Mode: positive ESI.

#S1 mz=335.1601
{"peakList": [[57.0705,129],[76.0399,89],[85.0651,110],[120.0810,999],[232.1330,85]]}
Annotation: Likely formula C17H22N2O5 ([M+H]+, ion C17H23N2O5+). Likely class: Carboxylic acids and derivatives. Estimated probability 0.81. Elutes at 4.1 min.
Fragment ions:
m/z 57.0705 C4H9+
m/z 76.0399 C2H6NO2+
m/z 85.0651 C5H9O+
m/z 120.0810 C8H10N+
m/z 232.1330 C14H18NO2+ (C3H5NO3 lost)

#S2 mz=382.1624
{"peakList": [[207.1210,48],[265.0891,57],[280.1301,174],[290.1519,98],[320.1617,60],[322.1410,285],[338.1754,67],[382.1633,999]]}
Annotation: Tentative composition C20H25NNaO5+. Estimated probability 0.51. Elutes at 4.2 min.
Fragment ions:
m/z 280.1301 C15H20O5+•
m/z 290.1519 C18H21NNaO+ (C2H4O4 lost)
m/z 320.1617 C18H24O5+•
m/z 322.1410 C18H21NNaO3+ (C2H4O2 lost)
m/z 382.1633 C20H25NNaO5+ precursor

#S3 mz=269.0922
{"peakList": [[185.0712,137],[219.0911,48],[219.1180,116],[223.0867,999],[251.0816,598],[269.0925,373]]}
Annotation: [M+H]+ of C15H12N2O3; best candidate, uncertain: 4-oxo-4-(9H-pyrido[3,4-b]indol-1-yl)butanoic acid, O=C(O)CCC(=O)c1nccc2c1[nH]c1ccccc12. Estimated probability 0.54. Elutes at 3.9 min.
Chance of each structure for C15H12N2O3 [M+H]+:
4-oxo-4-(9H-pyrido[3,4-b]indol-1-yl)butanoic acid, O=C(O)CCC(=O)c1nccc2c1[nH]c1ccccc12 0.54
none of these 0.46
Fragment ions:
m/z 185.0712 C11H9N2O+ (C4H4O2 lost)
m/z 223.0867 C14H11N2O+ (CH2O2 lost)
m/z 251.0816 C15H11N2O2+ (H2O lost)
m/z 269.0925 C15H13N2O3+ precursor

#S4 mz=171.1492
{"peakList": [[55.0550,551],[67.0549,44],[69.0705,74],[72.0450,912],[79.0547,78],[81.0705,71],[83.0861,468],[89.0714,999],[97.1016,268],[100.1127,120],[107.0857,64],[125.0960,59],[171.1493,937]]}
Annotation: Likely formula C9H18N2O ([M+H]+, ion C9H19N2O+). Estimated probability 0.90. Elutes at 4.1 min.
Chance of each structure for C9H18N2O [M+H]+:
3-Cyclohexyl-1,1-dimethylurea, CN(C)C(=O)NC1CCCCC1 0.48
none of these 0.52
Fragment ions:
m/z 55.0550 C4H7+ (C5H12N2O lost)
m/z 67.0549 C5H7+ (C4H12N2O lost)
m/z 69.0705 C5H9+ (C4H10N2O lost)
m/z 72.0450 C3H6NO+ (C6H13N lost)
m/z 79.0547 C6H7+ (C3H12N2O lost)
m/z 81.0705 C6H9+ (C3H10N2O lost)
m/z 83.0861 C6H11+ (C3H8N2O lost)
m/z 89.0714 C3H9N2O+ (C6H10 lost)
m/z 97.1016 C7H13+ (C2H6N2O lost)
m/z 100.1127 C6H14N+ (C3H5NO lost)
m/z 107.0857 C8H11+ (CH8N2O lost)
m/z 125.0960 C8H13O+ (CH6N2 lost)
m/z 171.1493 C9H19N2O+ precursor

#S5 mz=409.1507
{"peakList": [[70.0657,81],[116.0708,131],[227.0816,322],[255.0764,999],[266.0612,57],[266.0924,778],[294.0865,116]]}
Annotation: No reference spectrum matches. Candidate ion formulas, none certain: C21H21N4O5+ (77% of fragment height). The first would be C21H20N4O5 as [M+H]+. Under C21H21N4O5+: main product ions: 266.0924 C15H12N3O2+, 255.0764 C14H11N2O3+, 227.0816 C13H11N2O2+, 116.0708 C5H10NO2+, 70.0657 C4H8N+. Elutes at 4.0 min.

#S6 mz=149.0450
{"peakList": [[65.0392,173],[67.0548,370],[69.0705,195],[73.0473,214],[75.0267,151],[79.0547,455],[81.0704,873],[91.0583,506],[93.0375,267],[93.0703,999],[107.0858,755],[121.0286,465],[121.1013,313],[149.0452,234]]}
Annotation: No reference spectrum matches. No confident formula. Small ions: 79.0547 C6H7+. Elutes at 4.1 min.

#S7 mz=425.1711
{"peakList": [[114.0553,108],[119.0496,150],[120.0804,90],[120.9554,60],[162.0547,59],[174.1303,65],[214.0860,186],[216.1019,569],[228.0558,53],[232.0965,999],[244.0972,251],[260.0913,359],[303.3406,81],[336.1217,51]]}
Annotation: Likely formula C23H24N2O6 ([M+H]+, ion C23H25N2O6+). Likely class: Carboxylic acids and derivatives. Estimated probability 0.82. Elutes at 3.8 min.
Fragment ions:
m/z 114.0553 C5H8NO2+
m/z 119.0496 C8H7O+
m/z 120.0804 C8H10N+
m/z 162.0547 C9H8NO2+
m/z 214.0860 C13H12NO2+
m/z 216.1019 C13H14NO2+
m/z 232.0965 C13H14NO3+ (C10H11NO3 lost)
m/z 244.0972 C14H14NO3+ (C9H11NO3 lost)
m/z 260.0913 C14H14NO4+ (C9H11NO2 lost)

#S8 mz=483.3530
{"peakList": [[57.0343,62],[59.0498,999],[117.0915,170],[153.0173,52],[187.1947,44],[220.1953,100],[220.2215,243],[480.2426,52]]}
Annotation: Likely PPG (8), CC(O)COC(C)COC(C)COC(C)COC(C)COC(C)COC(C)COC(C)CO (C24H50O9, [M+H]+). Likely class: Organooxygen compounds. Estimated probability 0.84. Elutes at 4.0 min.
Chance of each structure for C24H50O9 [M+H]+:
PPG (8), CC(O)COC(C)COC(C)COC(C)COC(C)COC(C)COC(C)COC(C)CO 0.84
none of these 0.16
Fragment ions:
m/z 57.0343 C3H5O+
m/z 59.0498 C3H7O+
m/z 117.0915 C6H13O2+

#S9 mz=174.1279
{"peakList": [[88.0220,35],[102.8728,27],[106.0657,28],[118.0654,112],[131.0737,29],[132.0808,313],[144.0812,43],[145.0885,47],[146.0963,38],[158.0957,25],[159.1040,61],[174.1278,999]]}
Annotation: Likely 2,2,4-Trimethyl-1,2-dihydroquinoline, CC1=CC(C)(C)Nc2ccccc21 (C12H15N, [M+H]+). Likely class: Quinolines and derivatives. Estimated probability 0.87. Elutes at 3.9 min.
Chance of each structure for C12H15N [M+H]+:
2,2,4-Trimethyl-1,2-dihydroquinoline, CC1=CC(C)(C)Nc2ccccc21 0.87
none of these 0.13
Fragment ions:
m/z 106.0657 C7H8N+ (C5H8 lost)
m/z 118.0654 C8H8N+ (C4H8 lost)
m/z 132.0808 C9H10N+ (C3H6 lost)
m/z 144.0812 C10H10N+ (C2H6 lost)
m/z 145.0885 C10H11N+•
m/z 146.0963 C10H12N+ (C2H4 lost)
m/z 158.0957 C11H12N+ (CH4 lost)
m/z 159.1040 C11H13N+•
m/z 174.1278 C12H16N+ precursor

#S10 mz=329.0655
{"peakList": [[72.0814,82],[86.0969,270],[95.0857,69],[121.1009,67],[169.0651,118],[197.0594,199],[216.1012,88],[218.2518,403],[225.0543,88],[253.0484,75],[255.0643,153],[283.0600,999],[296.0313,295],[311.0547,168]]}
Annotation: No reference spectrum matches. No confident formula. Losses from the precursor: H2O to 311.0547, CH2O2 to 283.0600, C2H2O3 to 255.0643. Small ions: 95.0857 C7H11+, 86.0969 C5H12N+, 72.0814 C4H10N+. Elutes at 4.1 min.

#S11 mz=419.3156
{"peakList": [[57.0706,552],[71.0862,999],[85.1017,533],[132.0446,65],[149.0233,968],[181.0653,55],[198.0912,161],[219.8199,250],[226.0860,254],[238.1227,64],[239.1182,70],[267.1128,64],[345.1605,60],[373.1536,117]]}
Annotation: Likely formula C26H42O4 ([M+H]+, ion C26H43O4+). Likely class: Benzene and substituted derivatives. This scan alone may not settle the call. Estimated probability 0.92. Elutes at 4.2 min.
Chance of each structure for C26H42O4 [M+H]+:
Diisononyl phthalate, CC(C)CCCCCCOC(=O)c1ccccc1C(=O)OCCCCCCC(C)C 0.30
Bis(3,5,5-trimethylhexyl) phthalate, CC(CCOC(=O)c1ccccc1C(=O)OCCC(C)CC(C)(C)C)CC(C)(C)C 0.08
Maxacalcitol, C=C1C(=CC=C2CCCC3(C)C2CCC3C(C)OCCC(C)(C)O)CC(O)CC1O 0.05
bis(2,4-dimethylheptyl) benzene-1,2-dicarboxylate, CCCC(C)CC(C)COC(=O)c1ccccc1C(=O)OCC(C)CC(C)CCC 0.03
CC(C)CCCCCCCOC(=O)c1ccccc1C(=O)OCCCCCC(C)C 0.03
none of these 0.51
Fragment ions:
m/z 57.0706 C4H9+
m/z 71.0862 C5H11+
m/z 85.1017 C6H13+
m/z 149.0233 C8H5O3+
m/z 181.0653 C13H9O+

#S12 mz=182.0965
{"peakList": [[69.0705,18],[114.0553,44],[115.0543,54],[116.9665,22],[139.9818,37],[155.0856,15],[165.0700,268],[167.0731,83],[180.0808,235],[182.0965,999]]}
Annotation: The ion is C13H12N+. Elutes at 3.8 min.

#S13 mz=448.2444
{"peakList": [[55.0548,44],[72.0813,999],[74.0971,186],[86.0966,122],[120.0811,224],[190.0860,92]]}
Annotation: Likely formula C23H33N3O6 ([M+H]+, ion C23H34N3O6+). This scan alone may not settle the call. Estimated probability 0.90. Elutes at 4.3 min.
Fragment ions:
m/z 55.0548 C4H7+
m/z 72.0813 C4H10N+
m/z 74.0971 C4H12N+
m/z 86.0966 C5H12N+
m/z 120.0811 C8H10N+
m/z 190.0860 C11H12NO2+

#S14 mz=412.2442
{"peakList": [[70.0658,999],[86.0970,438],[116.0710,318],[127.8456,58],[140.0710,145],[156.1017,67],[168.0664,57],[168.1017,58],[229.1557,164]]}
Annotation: Tentatively CCCNC(=O)C1OC1C(=O)NC(C(=O)N1CCCC1C(=O)OCC)C(C)CC or a related isomer (C20H33N3O6, [M+H]+). Likely class: Carboxylic acids and derivatives. Estimated probability 0.51. Elutes at 3.8 min.
Fragment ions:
m/z 70.0658 C4H8N+
m/z 86.0970 C5H12N+
m/z 116.0710 C5H10NO2+
m/z 140.0710 C7H10NO2+
m/z 156.1017 C8H14NO2+
m/z 168.0664 C8H10NO3+
m/z 168.1017 C9H14NO2+
m/z 229.1557 C11H21N2O3+ (C9H13NO3 lost)

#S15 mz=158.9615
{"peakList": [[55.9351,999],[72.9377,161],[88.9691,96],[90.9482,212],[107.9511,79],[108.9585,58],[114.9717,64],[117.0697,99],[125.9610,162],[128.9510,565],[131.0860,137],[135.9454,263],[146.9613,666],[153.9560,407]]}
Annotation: Likely inorganic or metal-containing ion. Estimated probability 0.80. Elutes at 3.9 min.

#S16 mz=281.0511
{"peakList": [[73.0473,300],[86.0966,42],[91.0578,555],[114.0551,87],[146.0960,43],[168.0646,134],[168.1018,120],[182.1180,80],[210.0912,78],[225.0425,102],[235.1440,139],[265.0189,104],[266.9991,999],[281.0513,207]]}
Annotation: Likely siloxane background ion. Estimated probability 0.95. Elutes at 3.9 min.

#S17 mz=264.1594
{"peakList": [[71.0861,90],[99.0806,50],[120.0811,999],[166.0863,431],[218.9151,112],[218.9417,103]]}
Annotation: Tentatively 2-(4-methylpentanoylamino)-3-phenylpropanoic acid, CC(C)CCC(=O)NC(Cc1ccccc1)C(=O)O or a related isomer (C15H21NO3, [M+H]+). Likely class: Carboxylic acids and derivatives. Estimated probability 0.51. Elutes at 4.2 min.
Chance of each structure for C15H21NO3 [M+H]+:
Phe-C6:0, CCCCCC(=O)NC(Cc1ccccc1)C(=O)O 0.10
2-(4-methylpentanoylamino)-3-phenylpropanoic acid, CC(C)CCC(=O)NC(Cc1ccccc1)C(=O)O 0.07
none of these 0.83
Fragment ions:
m/z 71.0861 C5H11+ (C10H11NO3 lost)
m/z 99.0806 C6H11O+ (C9H11NO2 lost)
m/z 120.0811 C8H10N+ (C7H12O3 lost)
m/z 166.0863 C9H12NO2+ (C6H10O lost)

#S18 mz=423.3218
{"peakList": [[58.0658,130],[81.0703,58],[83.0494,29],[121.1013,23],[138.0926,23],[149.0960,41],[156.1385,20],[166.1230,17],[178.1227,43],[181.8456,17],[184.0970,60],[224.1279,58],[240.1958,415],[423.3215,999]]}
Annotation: Likely formula C24H42N2O4 ([M+H]+, ion C24H43N2O4+). Likely class: Carboxylic acids and derivatives. Estimated probability 0.89. Elutes at 4.1 min.
Chance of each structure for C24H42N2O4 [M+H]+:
CC1(C)CC2(CC(C)(C)N1)OC1(CCCCCCCCCCC1)N(CC(=O)O)C2=O (in silico) 0.15
none of these 0.85
Fragment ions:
m/z 58.0658 C3H8N+
m/z 81.0703 C6H9+
m/z 83.0494 C5H7O+
m/z 121.1013 C9H13+
m/z 149.0960 C10H13O+
m/z 156.1385 C9H18NO+
m/z 166.1230 C10H16NO+
m/z 178.1227 C11H16NO+
m/z 184.0970 C9H14NO3+
m/z 224.1279 C12H18NO3+ (C12H25NO lost)
m/z 240.1958 C14H26NO2+ (C10H17NO2 lost)
m/z 423.3215 C24H43N2O4+ precursor

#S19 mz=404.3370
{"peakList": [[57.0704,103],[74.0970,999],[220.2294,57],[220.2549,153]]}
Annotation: Tentative composition C22H46NO5+. Estimated probability 0.74. Elutes at 4.3 min.
Fragment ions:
m/z 57.0704 C4H9+
m/z 74.0970 C4H12N+

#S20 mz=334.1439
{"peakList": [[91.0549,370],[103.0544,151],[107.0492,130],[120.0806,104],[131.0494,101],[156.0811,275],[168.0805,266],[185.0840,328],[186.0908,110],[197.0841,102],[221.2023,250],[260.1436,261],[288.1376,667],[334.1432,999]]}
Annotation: Likely formula C21H19NO3 ([M+H]+, ion C21H20NO3+). Estimated probability 0.79. Elutes at 4.2 min.
Fragment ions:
m/z 91.0549 C7H7+
m/z 103.0544 C8H7+
m/z 107.0492 C7H7O+
m/z 120.0806 C8H10N+
m/z 131.0494 C9H7O+
m/z 156.0811 C11H10N+ (C10H10O3 lost)
m/z 168.0805 C12H10N+ (C9H10O3 lost)
m/z 185.0840 C12H11NO+•
m/z 186.0908 C12H12NO+ (C9H8O2 lost)
m/z 197.0841 C13H11NO+•
m/z 260.1436 C19H18N+ (C2H2O3 lost)
m/z 334.1432 C21H20NO3+ precursor

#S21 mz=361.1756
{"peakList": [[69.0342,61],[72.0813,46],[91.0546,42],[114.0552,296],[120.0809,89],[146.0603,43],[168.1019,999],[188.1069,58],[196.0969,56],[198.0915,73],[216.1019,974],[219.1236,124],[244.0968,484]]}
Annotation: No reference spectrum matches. Candidate ion formulas, none certain: C19H25N2O5+ (90% of fragment height). The first would be C19H24N2O5 as [M+H]+. Under C19H25N2O5+: main product ions: 244.0968 C14H14NO3+, 219.1236 C10H19O5+, 216.1019 C13H14NO2+, 198.0915 C13H12NO+, 196.0969 C10H14NO3+, 188.1069 C12H14NO+, 168.1019 C9H14NO2+, 146.0603 C9H8NO+, 120.0809 C8H10N+, 114.0552 C5H8NO2+, 91.0546 C7H7+, 72.0813 C4H10N+, 69.0342 C4H5O+. Elutes at 4.0 min.

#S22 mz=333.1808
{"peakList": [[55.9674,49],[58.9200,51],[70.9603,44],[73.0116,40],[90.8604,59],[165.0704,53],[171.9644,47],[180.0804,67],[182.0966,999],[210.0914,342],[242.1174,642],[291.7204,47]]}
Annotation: Tentative composition C18H25N2O4+. Estimated probability 0.66. Elutes at 3.8 min.
Fragment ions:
m/z 165.0704 C13H9+ (C5H16N2O4 lost)
m/z 180.0804 C13H10N+ (C5H15NO4 lost)
m/z 182.0966 C13H12N+ (C5H13NO4 lost)
m/z 242.1174 C15H16NO2+ (C3H9NO2 lost)

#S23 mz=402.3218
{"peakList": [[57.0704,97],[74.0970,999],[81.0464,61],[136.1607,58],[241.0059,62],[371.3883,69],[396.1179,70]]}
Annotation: Tentative composition C22H44NO5+. Estimated probability 0.50. Elutes at 3.9 min.
Fragment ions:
m/z 57.0704 C4H9+
m/z 74.0970 C4H12N+

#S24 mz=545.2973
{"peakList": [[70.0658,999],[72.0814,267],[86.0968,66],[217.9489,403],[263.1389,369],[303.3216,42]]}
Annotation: Likely formula C28H40N4O7 ([M+H]+, ion C28H41N4O7+). Estimated probability 0.83. Elutes at 3.9 min.
Fragment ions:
m/z 70.0658 C4H8N+
m/z 72.0814 C4H10N+
m/z 86.0968 C5H12N+
m/z 263.1389 C14H19N2O3+

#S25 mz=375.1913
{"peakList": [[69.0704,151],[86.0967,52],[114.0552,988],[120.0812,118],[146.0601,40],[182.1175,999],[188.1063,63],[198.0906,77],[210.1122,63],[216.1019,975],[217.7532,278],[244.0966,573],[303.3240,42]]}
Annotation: Likely formula C20H26N2O5 ([M+H]+, ion C20H27N2O5+). Likely class: Carboxylic acids and derivatives. Estimated probability 0.82. Elutes at 4.4 min.
Fragment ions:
m/z 69.0704 C5H9+
m/z 86.0967 C5H12N+
m/z 114.0552 C5H8NO2+
m/z 120.0812 C8H10N+
m/z 146.0601 C9H8NO+
m/z 182.1175 C10H16NO2+ (C10H11NO3 lost)
m/z 188.1063 C12H14NO+ (C8H13NO4 lost)
m/z 210.1122 C11H16NO3+ (C9H11NO2 lost)
m/z 216.1019 C13H14NO2+ (C7H13NO3 lost)
m/z 244.0966 C14H14NO3+ (C6H13NO2 lost)

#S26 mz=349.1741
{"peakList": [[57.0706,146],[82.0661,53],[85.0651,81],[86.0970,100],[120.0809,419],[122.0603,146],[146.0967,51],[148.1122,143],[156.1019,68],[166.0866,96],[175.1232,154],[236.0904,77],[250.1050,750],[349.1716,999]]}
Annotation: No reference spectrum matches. No confident formula. Small ions: 166.0866 C9H12NO2+, 156.1019 C8H14NO2+, 148.1122 C10H14N+, 146.0967 C10H12N+, 122.0603 C7H8NO+, 120.0809 C8H10N+, 86.0970 C5H12N+, 85.0651 C5H9O+. Elutes at 3.8 min.

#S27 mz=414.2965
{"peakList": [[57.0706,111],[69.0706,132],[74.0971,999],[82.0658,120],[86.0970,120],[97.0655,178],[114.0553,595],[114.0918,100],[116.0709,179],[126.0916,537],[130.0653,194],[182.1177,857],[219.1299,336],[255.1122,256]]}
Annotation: Tentative composition C21H40N3O5+. The call may need more than this one scan. Estimated probability 0.59. Elutes at 4.4 min.
Fragment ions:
m/z 57.0706 C4H9+
m/z 69.0706 C5H9+
m/z 74.0971 C4H12N+
m/z 82.0658 C5H8N+
m/z 86.0970 C5H12N+
m/z 97.0655 C6H9O+
m/z 114.0553 C5H8NO2+
m/z 114.0918 C6H12NO+
m/z 116.0709 C5H10NO2+
m/z 126.0916 C7H12NO+
m/z 130.0653 C9H8N+
m/z 182.1177 C10H16NO2+

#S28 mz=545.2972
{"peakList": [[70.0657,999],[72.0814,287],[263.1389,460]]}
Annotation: Tentative composition C28H41N4O7+. Estimated probability 0.86. Elutes at 4.3 min.
Fragment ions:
m/z 70.0657 C4H8N+
m/z 72.0814 C4H10N+
m/z 263.1389 C14H19N2O3+

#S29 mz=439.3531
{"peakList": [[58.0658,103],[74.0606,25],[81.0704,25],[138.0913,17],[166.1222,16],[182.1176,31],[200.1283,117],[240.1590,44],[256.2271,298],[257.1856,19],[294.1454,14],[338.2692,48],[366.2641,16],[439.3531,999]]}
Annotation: [M+H]+ of C25H46N2O4; best candidate, uncertain: CC1(C)CC2(CC(C)(C)N1)OC1(CCCCCCCCCCC1)N(CC(O)CO)C2=O. Likely class: Azaspirodecane derivatives. Estimated probability 0.62. Elutes at 3.8 min.
Chance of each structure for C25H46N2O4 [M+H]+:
CC1(C)CC2(CC(C)(C)N1)OC1(CCCCCCCCCCC1)N(CC(O)CO)C2=O 0.62
none of these 0.38
Fragment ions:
m/z 58.0658 C3H8N+
m/z 74.0606 C3H8NO+
m/z 81.0704 C6H9+
m/z 138.0913 C8H12NO+
m/z 166.1222 C10H16NO+
m/z 182.1176 C10H16NO2+
m/z 200.1283 C10H18NO3+
m/z 240.1590 C13H22NO3+ (C12H25NO lost)
m/z 256.2271 C15H30NO2+ (C10H17NO2 lost)
m/z 257.1856 C13H25N2O3+ (C12H22O lost)
m/z 338.2692 C20H36NO3+ (C5H11NO lost)
m/z 366.2641 C21H36NO4+ (C4H11N lost)
m/z 439.3531 C25H47N2O4+ precursor

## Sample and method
Organisms in the study include: Botrytis cinerea, Bacillus subtilis
Mass spectrometer: Q Exactive HF
Study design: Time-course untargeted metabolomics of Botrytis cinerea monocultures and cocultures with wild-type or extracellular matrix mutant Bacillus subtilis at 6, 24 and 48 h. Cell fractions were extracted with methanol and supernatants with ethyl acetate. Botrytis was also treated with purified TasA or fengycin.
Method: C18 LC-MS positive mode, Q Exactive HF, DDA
Title: Botrytis-Bacillus - Interaction
